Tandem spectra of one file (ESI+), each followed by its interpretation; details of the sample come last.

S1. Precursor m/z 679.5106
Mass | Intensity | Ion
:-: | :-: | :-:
679.5109 | 100 | C36H67N6O6+ (precursor)
662.5037 | 6 | 
661.5007 | 31 | C36H65N6O5+ (H2O lost)
566.4284 | 4 | C30H56N5O5+
549.4179 | 2 | 
548.4165 | 10 | C30H54N5O4+
454.3262 | 1 | 
452.3607 | 2 | C24H46N5O3+
435.3328 | 7 | C24H43N4O3+
434.3480 | 1 | 
341.2428 | 4 | 
339.2747 | 2 | C18H35N4O2+
322.2486 | 11 | C18H32N3O2+
228.1593 | 3 | C12H22NO3+
226.1914 | 1 | C12H24N3O+
209.1647 | 10 | C12H21N2O+
114.0914 | 6 | C6H12NO+
96.0810 | 2 | C6H10N+
Result: Ion formula probably C36H67N6O6+. Likely class: Lactams. Eluted at 14.2 min.

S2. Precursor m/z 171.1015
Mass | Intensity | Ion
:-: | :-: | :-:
171.0999 | 6 | C9H15O3+ (precursor)
126.9557 | 3 | 
125.0961 | 17 | C8H13O+ (CH2O2 lost)
107.0858 | 10 | C8H11+ (CH2O2 + H2O lost)
97.1015 | 45 | C7H13+ (C2H2O3 lost)
89.0713 | 100 | 
84.9601 | 13 | 
83.0860 | 40 | C6H11+ (C3H4O3 lost)
81.0703 | 7 | C6H9+ (C3H6O3 lost)
79.0547 | 6 | C6H7+ (C3H8O3 lost)
72.0449 | 45 | 
69.0704 | 19 | C5H9+
69.0339 | 4 | C4H5O+
67.0547 | 6 | C5H7+
59.0497 | 3 | 
57.0704 | 3 | 
55.0549 | 38 | C4H7+
55.0183 | 4 | 
Result: Ion formula C9H15O3+; adduct and structure open. Eluted at 14.3 min.
Chance of each structure: Azelaic acid, O=C(O)CCCCCCCC(=O)O as [M+H-H2O]+ (21%); 4-hydroxybut-2-enyl 3-methylbut-2-enoate, CC(C)=CC(=O)OCC=CCO as [M+H]+ (7%); other (72%)

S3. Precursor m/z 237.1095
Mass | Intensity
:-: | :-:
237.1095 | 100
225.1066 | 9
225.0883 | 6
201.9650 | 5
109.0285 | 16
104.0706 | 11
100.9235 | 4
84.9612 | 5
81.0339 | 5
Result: Ion formula C11H18NaO4+; adduct and structure open. This ion alone may not settle the call. Eluted at 14.2 min.

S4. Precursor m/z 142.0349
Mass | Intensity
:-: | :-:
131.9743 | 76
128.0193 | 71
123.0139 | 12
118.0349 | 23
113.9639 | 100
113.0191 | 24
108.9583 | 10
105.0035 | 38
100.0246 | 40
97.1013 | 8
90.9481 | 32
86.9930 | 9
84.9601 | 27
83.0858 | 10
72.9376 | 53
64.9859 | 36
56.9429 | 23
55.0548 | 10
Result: Mass differences fit C2H2O to 100.0246. Eluted at 14.3 min.

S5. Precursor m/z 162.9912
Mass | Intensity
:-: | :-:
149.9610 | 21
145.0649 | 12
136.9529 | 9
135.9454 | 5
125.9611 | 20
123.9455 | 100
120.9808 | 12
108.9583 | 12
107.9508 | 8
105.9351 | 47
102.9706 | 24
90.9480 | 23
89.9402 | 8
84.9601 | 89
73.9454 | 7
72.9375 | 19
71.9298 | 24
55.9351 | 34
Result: Reads as inorganic or metal-containing ion. Eluted at 14.2 min.

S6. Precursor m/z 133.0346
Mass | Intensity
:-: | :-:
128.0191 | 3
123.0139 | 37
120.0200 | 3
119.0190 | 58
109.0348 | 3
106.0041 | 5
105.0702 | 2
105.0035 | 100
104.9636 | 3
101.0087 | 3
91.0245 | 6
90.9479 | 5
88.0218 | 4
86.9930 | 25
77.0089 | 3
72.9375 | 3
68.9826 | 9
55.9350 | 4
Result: Reads as magnesium adduct ion (MgC3H9O4+). Eluted at 14.2 min.

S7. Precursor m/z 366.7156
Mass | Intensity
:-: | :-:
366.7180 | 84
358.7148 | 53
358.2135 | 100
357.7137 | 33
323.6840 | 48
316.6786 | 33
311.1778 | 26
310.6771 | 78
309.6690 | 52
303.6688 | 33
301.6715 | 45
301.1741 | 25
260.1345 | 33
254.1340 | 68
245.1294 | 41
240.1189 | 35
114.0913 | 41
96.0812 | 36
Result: Fragments with one fitting formula: 114.0913 C6H12NO+, 96.0812 C6H10N+. Eluted at 14.2 min.

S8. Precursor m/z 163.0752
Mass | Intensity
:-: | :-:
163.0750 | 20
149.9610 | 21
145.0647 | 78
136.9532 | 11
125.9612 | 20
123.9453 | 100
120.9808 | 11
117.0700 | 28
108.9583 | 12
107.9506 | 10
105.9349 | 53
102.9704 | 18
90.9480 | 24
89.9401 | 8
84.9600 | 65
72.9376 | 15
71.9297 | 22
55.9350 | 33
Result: Ion formula probably C10H11O2+. Some main peaks are unassigned, so the spectrum may be mixed. Eluted at 14.2 min.

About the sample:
Source: Pavona decussata
Mass spectrometer: ThermoTM Q-ExactiveTM mass spectrometer
Preparation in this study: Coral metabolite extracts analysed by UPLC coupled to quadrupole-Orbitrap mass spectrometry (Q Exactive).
Material: coral
Data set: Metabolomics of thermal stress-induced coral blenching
